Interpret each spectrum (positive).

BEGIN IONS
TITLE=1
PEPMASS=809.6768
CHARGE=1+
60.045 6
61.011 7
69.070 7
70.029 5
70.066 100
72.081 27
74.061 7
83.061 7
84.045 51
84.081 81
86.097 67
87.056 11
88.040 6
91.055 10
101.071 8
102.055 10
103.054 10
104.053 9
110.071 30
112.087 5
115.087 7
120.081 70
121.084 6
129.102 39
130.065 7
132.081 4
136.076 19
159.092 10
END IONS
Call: By mass alone: 159.092 C10H11N2+, 130.065 C9H8N+, 120.081 C8H10N+, 115.087 C5H11N2O+, 112.087 C5H10N3+, 110.071 C5H8N3+, 103.054 C8H7+, 102.055 C4H8NO2+, 101.071 C4H9N2O+, 91.055 C7H7+, 88.040 C3H6NO2+, 87.056 C3H7N2O+, 86.097 C5H12N+, 84.081 C5H10N+, 84.045 C4H6NO+, 83.061 C4H7N2+, 74.061 C3H8NO+, 72.081 C4H10N+, 70.066 C4H8N+, 70.029 C3H4NO+, 69.070 C5H9+, 60.045 C2H6NO+. Commonly read as 120.081 (phenylalanine immonium), 110.071 (histidine immonium), 86.097 (leucine or isoleucine immonium), though other structures fit. Eluted at 144 s.

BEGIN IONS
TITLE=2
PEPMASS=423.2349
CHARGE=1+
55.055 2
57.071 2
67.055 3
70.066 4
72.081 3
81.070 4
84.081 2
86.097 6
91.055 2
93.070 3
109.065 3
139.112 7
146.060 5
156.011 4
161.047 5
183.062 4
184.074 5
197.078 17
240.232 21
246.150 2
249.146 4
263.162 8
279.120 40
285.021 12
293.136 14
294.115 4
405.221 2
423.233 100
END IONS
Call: By mass alone: 139.112 C9H15O+, 109.065 C7H9O+, 93.070 C7H9+, 91.055 C7H7+, 86.097 C5H12N+, 84.081 C5H10N+, 81.070 C6H9+, 72.081 C4H10N+, 70.066 C4H8N+, 67.055 C5H7+, 57.071 C4H9+, 55.055 C4H7+. Eluted at 160 s.

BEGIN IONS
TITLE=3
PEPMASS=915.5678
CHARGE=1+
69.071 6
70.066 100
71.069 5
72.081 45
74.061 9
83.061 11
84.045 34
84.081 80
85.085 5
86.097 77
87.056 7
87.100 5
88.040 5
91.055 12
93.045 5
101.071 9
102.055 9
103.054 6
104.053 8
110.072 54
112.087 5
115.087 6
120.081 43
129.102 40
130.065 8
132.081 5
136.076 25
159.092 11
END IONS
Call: By mass alone: 159.092 C10H11N2+, 132.081 C9H10N+, 130.065 C9H8N+, 120.081 C8H10N+, 115.087 C5H11N2O+, 112.087 C5H10N3+, 110.072 C5H8N3+, 103.054 C8H7+, 102.055 C4H8NO2+, 101.071 C4H9N2O+, 93.045 C5H5N2+, 91.055 C7H7+, 87.056 C3H7N2O+, 86.097 C5H12N+, 84.081 C5H10N+, 84.045 C4H6NO+, 83.061 C4H7N2+, 74.061 C3H8NO+, 72.081 C4H10N+, 70.066 C4H8N+, 69.071 C5H9+. Commonly read as 120.081 (phenylalanine immonium), 110.072 (histidine immonium), 86.097 (leucine or isoleucine immonium), though other structures fit. Eluted at 152 s.

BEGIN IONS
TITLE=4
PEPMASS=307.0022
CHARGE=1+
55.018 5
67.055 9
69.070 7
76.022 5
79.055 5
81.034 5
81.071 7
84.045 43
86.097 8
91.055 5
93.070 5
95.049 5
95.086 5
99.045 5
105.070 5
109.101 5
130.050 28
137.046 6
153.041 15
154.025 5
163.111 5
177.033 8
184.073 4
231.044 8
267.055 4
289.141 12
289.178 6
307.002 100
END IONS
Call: By mass alone: 105.070 C8H9+, 99.045 C5H7O2+, 95.086 C7H11+, 95.049 C6H7O+, 93.070 C7H9+, 91.055 C7H7+, 86.097 C5H12N+, 84.045 C4H6NO+, 81.071 C6H9+, 81.034 C5H5O+, 79.055 C6H7+, 69.070 C5H9+, 67.055 C5H7+, 55.018 C3H3O+. Commonly read as 84.045 (glutamate or glutamine fragment), though other structures fit. Eluted at 144 s.

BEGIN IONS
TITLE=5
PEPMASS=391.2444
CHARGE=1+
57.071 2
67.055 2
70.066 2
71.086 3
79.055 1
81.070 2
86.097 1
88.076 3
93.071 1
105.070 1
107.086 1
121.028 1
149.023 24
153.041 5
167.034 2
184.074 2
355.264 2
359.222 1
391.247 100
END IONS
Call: Tentative composition C21H36NaO5+. Estimated probability 0.74. Eluted at 165 s.
Annotated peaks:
57.071 C4H9+
67.055 C5H7+
71.086 C5H11+
79.055 C6H7+
81.070 C6H9+
93.071 C7H9+
105.070 C8H9+
107.086 C8H11+
121.028 C7H5O2+
149.023 C8H5O3+
167.034 C8H7O4+
359.222 C20H32NaO4+ (loss of CH4O)
391.247 C21H36NaO5+ (precursor)

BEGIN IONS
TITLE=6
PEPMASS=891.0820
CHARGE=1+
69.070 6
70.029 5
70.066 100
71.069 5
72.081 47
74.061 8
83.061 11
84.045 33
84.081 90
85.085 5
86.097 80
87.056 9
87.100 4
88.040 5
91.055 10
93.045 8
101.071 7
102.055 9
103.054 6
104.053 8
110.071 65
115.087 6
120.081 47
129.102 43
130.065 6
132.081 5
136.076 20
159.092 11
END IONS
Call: By mass alone: 159.092 C10H11N2+, 132.081 C9H10N+, 130.065 C9H8N+, 120.081 C8H10N+, 115.087 C5H11N2O+, 110.071 C5H8N3+, 103.054 C8H7+, 102.055 C4H8NO2+, 101.071 C4H9N2O+, 93.045 C5H5N2+, 91.055 C7H7+, 88.040 C3H6NO2+, 87.056 C3H7N2O+, 86.097 C5H12N+, 84.081 C5H10N+, 84.045 C4H6NO+, 83.061 C4H7N2+, 74.061 C3H8NO+, 72.081 C4H10N+, 70.066 C4H8N+, 69.070 C5H9+. Commonly read as 120.081 (phenylalanine immonium), 110.071 (histidine immonium), 86.097 (leucine or isoleucine immonium), though other structures fit. Eluted at 152 s.

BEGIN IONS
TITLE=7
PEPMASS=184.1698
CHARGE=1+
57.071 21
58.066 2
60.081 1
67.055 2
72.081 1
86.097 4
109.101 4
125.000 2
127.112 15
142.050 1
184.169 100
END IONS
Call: Tentatively N-cyclopropyloctanamide, CCCCCCCC(=O)NC1CC1 (C11H21NO, [M+H]+). Estimated probability 0.65. Eluted at 145 s.
Structure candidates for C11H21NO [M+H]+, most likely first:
N-cyclopropyloctanamide, CCCCCCCC(=O)NC1CC1: 65%
something else: 35%
Annotated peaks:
57.071 C4H9+ (loss of C7H13NO)
58.066 C3H8N+ (loss of C8H14O)
60.081 C3H10N+ (loss of C8H12O)
67.055 C5H7+ (loss of C6H15NO)
72.081 C4H10N+ (loss of C7H12O)
86.097 C5H12N+ (loss of C6H10O)
109.101 C8H13+ (loss of C3H9NO)
127.112 C8H15O+ (loss of C3H7N)
184.169 C11H22NO+ (precursor)

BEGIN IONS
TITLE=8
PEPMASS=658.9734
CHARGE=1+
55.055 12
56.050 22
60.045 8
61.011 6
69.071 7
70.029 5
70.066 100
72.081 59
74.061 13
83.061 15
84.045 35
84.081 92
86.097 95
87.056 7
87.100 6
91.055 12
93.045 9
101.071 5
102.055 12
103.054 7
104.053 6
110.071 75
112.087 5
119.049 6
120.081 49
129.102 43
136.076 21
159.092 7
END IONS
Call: By mass alone: 159.092 C10H11N2+, 120.081 C8H10N+, 110.071 C5H8N3+, 103.054 C8H7+, 102.055 C4H8NO2+, 93.045 C5H5N2+, 91.055 C7H7+, 87.056 C3H7N2O+, 86.097 C5H12N+, 84.081 C5H10N+, 84.045 C4H6NO+, 83.061 C4H7N2+, 74.061 C3H8NO+, 72.081 C4H10N+, 70.066 C4H8N+, 69.071 C5H9+, 60.045 C2H6NO+, 56.050 C3H6N+, 55.055 C4H7+. Commonly read as 120.081 (phenylalanine immonium), 110.071 (histidine immonium), 84.081 (lysine or pipecolate immonium), though other structures fit. Eluted at 157 s.

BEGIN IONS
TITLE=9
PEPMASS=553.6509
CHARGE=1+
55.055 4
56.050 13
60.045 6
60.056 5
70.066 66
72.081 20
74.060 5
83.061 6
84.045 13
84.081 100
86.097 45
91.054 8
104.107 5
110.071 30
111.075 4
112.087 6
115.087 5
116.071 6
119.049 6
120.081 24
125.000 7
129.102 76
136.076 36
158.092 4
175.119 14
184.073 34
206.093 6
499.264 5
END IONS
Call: By mass alone: 120.081 C8H10N+, 116.071 C5H10NO2+, 115.087 C5H11N2O+, 112.087 C5H10N3+, 110.071 C5H8N3+, 91.054 C7H7+, 86.097 C5H12N+, 84.081 C5H10N+, 84.045 C4H6NO+, 83.061 C4H7N2+, 74.060 C3H8NO+, 72.081 C4H10N+, 70.066 C4H8N+, 60.045 C2H6NO+, 56.050 C3H6N+. Commonly read as 120.081 (phenylalanine immonium), 110.071 (histidine immonium), 84.081 (lysine or pipecolate immonium), though other structures fit. Eluted at 146 s.

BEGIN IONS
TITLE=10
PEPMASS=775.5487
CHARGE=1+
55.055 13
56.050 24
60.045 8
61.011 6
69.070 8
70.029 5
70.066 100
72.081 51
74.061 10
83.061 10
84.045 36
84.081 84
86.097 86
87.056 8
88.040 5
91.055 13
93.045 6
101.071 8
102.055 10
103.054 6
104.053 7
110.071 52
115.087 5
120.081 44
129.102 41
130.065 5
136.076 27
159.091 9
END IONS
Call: By mass alone: 130.065 C9H8N+, 120.081 C8H10N+, 115.087 C5H11N2O+, 110.071 C5H8N3+, 103.054 C8H7+, 102.055 C4H8NO2+, 101.071 C4H9N2O+, 93.045 C5H5N2+, 91.055 C7H7+, 87.056 C3H7N2O+, 86.097 C5H12N+, 84.081 C5H10N+, 84.045 C4H6NO+, 83.061 C4H7N2+, 74.061 C3H8NO+, 72.081 C4H10N+, 70.066 C4H8N+, 70.029 C3H4NO+, 69.070 C5H9+, 60.045 C2H6NO+, 56.050 C3H6N+, 55.055 C4H7+. Commonly read as 120.081 (phenylalanine immonium), 110.071 (histidine immonium), 86.097 (leucine or isoleucine immonium), though other structures fit. Eluted at 157 s.

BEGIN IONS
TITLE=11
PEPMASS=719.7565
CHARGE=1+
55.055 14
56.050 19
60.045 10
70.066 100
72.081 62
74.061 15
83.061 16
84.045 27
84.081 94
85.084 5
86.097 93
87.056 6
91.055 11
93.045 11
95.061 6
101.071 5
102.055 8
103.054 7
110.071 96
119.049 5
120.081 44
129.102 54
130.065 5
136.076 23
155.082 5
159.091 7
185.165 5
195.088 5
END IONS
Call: By mass alone: 159.091 C10H11N2+, 120.081 C8H10N+, 110.071 C5H8N3+, 103.054 C8H7+, 102.055 C4H8NO2+, 95.061 C5H7N2+, 93.045 C5H5N2+, 91.055 C7H7+, 87.056 C3H7N2O+, 86.097 C5H12N+, 84.081 C5H10N+, 84.045 C4H6NO+, 83.061 C4H7N2+, 74.061 C3H8NO+, 72.081 C4H10N+, 70.066 C4H8N+, 60.045 C2H6NO+, 56.050 C3H6N+, 55.055 C4H7+. Commonly read as 120.081 (phenylalanine immonium), 110.071 (histidine immonium), 86.097 (leucine or isoleucine immonium), though other structures fit. Eluted at 147 s.

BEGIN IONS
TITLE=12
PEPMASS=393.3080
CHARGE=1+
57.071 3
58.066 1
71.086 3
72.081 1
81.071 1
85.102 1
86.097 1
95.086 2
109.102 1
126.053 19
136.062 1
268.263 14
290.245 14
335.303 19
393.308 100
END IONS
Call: Likely Myristamidopropyl betaine, CCCCCCCCCCCCCC(=O)NCCC[N+](C)(C)CC(=O)[O-] or a close isomer (C21H42N2O3, [M+Na]+). Likely class: Carboxylic acids and derivatives. Estimated probability 0.72. Eluted at 167 s.
Structure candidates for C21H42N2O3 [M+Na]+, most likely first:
Myristamidopropyl betaine, CCCCCCCCCCCCCC(=O)NCCC[N+](C)(C)CC(=O)[O-]: 72%
something else: 28%
Annotated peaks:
57.071 C4H9+
58.066 C3H8N+
71.086 C5H11+
72.081 C4H10N+
81.071 C6H9+
85.102 C6H13+
86.097 C5H12N+
95.086 C7H11+
109.102 C8H13+
126.053 C4H9NNaO2+
268.263 C17H34NO+ (loss of C4H8NNaO2)
290.245 C17H33NNaO+ (loss of C4H9NO2)
335.303 C19H40N2NaO+ (loss of C2H2O2)
393.308 C21H42N2NaO3+ (precursor)

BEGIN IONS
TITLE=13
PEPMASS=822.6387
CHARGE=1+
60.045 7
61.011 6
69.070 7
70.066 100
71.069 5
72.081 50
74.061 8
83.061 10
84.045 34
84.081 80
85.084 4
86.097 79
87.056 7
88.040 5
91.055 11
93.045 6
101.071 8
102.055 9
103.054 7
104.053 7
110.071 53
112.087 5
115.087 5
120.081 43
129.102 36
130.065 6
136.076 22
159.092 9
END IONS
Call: By mass alone: 159.092 C10H11N2+, 130.065 C9H8N+, 120.081 C8H10N+, 115.087 C5H11N2O+, 110.071 C5H8N3+, 103.054 C8H7+, 102.055 C4H8NO2+, 101.071 C4H9N2O+, 93.045 C5H5N2+, 91.055 C7H7+, 87.056 C3H7N2O+, 86.097 C5H12N+, 84.081 C5H10N+, 84.045 C4H6NO+, 83.061 C4H7N2+, 74.061 C3H8NO+, 72.081 C4H10N+, 70.066 C4H8N+, 69.070 C5H9+, 60.045 C2H6NO+. Commonly read as 120.081 (phenylalanine immonium), 110.071 (histidine immonium), 86.097 (leucine or isoleucine immonium), though other structures fit. Eluted at 154 s.

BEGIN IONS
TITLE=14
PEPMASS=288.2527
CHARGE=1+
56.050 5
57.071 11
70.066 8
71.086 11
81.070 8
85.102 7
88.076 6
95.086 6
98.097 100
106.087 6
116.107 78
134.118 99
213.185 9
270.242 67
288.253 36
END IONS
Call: Tentatively N,N-bis(2-hydroxypropyl)decanamide, CCCCCCCCCC(=O)N(CC(C)O)CC(C)O (C16H33NO3, [M+H]+). Likely class: Fatty Acyls. Estimated probability 0.55. Eluted at 167 s.
Structure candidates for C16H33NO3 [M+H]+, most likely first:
N,N-bis(2-hydroxypropyl)decanamide, CCCCCCCCCC(=O)N(CC(C)O)CC(C)O: 55%
something else: 45%
Annotated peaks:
56.050 C3H6N+
57.071 C4H9+
70.066 C4H8N+
71.086 C5H11+
81.070 C6H9+
85.102 C6H13+
88.076 C4H10NO+
95.086 C7H11+ (loss of C9H23NO3)
98.097 C6H12N+ (loss of C10H22O3)
106.087 C4H12NO2+ (loss of C12H22O)
116.107 C6H14NO+ (loss of C10H20O2)
134.118 C6H16NO2+ (loss of C10H18O)
213.185 C13H25O2+ (loss of C3H9NO)
270.242 C16H32NO2+ (loss of H2O)
288.253 C16H34NO3+ (precursor)

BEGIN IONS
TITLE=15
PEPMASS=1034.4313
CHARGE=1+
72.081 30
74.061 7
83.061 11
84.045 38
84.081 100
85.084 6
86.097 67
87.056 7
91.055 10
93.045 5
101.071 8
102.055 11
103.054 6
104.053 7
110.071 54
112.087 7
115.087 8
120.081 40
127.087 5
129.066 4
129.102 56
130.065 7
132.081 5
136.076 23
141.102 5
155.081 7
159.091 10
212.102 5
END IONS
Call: By mass alone: 132.081 C9H10N+, 130.065 C9H8N+, 120.081 C8H10N+, 115.087 C5H11N2O+, 112.087 C5H10N3+, 110.071 C5H8N3+, 103.054 C8H7+, 102.055 C4H8NO2+, 101.071 C4H9N2O+, 93.045 C5H5N2+, 91.055 C7H7+, 87.056 C3H7N2O+, 86.097 C5H12N+, 84.081 C5H10N+, 84.045 C4H6NO+, 83.061 C4H7N2+, 74.061 C3H8NO+, 72.081 C4H10N+. Commonly read as 120.081 (phenylalanine immonium), 110.071 (histidine immonium), 86.097 (leucine or isoleucine immonium), though other structures fit. Eluted at 147 s.

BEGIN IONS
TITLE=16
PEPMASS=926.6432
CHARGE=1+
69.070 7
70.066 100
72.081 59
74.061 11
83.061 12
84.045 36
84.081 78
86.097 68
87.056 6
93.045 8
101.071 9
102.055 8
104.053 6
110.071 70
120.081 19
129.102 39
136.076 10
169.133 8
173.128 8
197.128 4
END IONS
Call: By mass alone: 120.081 C8H10N+, 110.071 C5H8N3+, 102.055 C4H8NO2+, 101.071 C4H9N2O+, 93.045 C5H5N2+, 87.056 C3H7N2O+, 86.097 C5H12N+, 84.081 C5H10N+, 84.045 C4H6NO+, 83.061 C4H7N2+, 74.061 C3H8NO+, 72.081 C4H10N+, 70.066 C4H8N+, 69.070 C5H9+. Commonly read as 120.081 (phenylalanine immonium), 110.071 (histidine immonium), 86.097 (leucine or isoleucine immonium), though other structures fit. Eluted at 146 s.

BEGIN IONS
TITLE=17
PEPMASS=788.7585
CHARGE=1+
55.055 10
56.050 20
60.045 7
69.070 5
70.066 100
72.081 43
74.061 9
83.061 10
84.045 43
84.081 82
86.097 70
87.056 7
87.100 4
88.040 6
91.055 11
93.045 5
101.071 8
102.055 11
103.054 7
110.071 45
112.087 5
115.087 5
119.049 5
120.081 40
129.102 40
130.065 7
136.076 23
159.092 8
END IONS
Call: By mass alone: 159.092 C10H11N2+, 130.065 C9H8N+, 120.081 C8H10N+, 115.087 C5H11N2O+, 110.071 C5H8N3+, 103.054 C8H7+, 102.055 C4H8NO2+, 101.071 C4H9N2O+, 91.055 C7H7+, 88.040 C3H6NO2+, 87.056 C3H7N2O+, 86.097 C5H12N+, 84.081 C5H10N+, 84.045 C4H6NO+, 83.061 C4H7N2+, 74.061 C3H8NO+, 72.081 C4H10N+, 70.066 C4H8N+, 69.070 C5H9+, 60.045 C2H6NO+, 56.050 C3H6N+, 55.055 C4H7+. Commonly read as 120.081 (phenylalanine immonium), 110.071 (histidine immonium), 86.097 (leucine or isoleucine immonium), though other structures fit. Eluted at 148 s.

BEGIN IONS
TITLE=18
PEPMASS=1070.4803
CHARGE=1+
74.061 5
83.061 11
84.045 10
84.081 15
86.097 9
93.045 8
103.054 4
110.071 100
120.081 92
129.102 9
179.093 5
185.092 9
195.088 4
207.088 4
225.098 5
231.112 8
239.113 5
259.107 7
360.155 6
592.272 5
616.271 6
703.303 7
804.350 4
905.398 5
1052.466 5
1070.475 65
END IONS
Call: By mass alone: 120.081 C8H10N+, 110.071 C5H8N3+, 93.045 C5H5N2+, 86.097 C5H12N+, 84.081 C5H10N+, 84.045 C4H6NO+, 83.061 C4H7N2+, 74.061 C3H8NO+. Commonly read as 120.081 (phenylalanine immonium), 110.071 (histidine immonium), 84.081 (lysine or pipecolate immonium), though other structures fit. Eluted at 138 s.

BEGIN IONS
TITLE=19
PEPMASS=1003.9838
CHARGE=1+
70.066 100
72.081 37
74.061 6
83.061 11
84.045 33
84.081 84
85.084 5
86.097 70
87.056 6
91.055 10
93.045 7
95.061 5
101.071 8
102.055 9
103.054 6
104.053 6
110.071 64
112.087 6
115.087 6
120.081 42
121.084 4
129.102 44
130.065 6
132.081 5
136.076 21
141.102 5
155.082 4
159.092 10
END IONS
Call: By mass alone: 159.092 C10H11N2+, 130.065 C9H8N+, 120.081 C8H10N+, 115.087 C5H11N2O+, 112.087 C5H10N3+, 110.071 C5H8N3+, 103.054 C8H7+, 102.055 C4H8NO2+, 101.071 C4H9N2O+, 93.045 C5H5N2+, 91.055 C7H7+, 87.056 C3H7N2O+, 86.097 C5H12N+, 84.081 C5H10N+, 84.045 C4H6NO+, 83.061 C4H7N2+, 74.061 C3H8NO+, 72.081 C4H10N+, 70.066 C4H8N+. Commonly read as 120.081 (phenylalanine immonium), 110.071 (histidine immonium), 86.097 (leucine or isoleucine immonium), though other structures fit. Eluted at 150 s.

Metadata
Source: Golden Syrian hamster
Acquired on: Q Exactive Plus
Health: infected with Leishmania donovani
Material: liver
Method: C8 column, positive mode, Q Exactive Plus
Treatment: no antibiotics
Study: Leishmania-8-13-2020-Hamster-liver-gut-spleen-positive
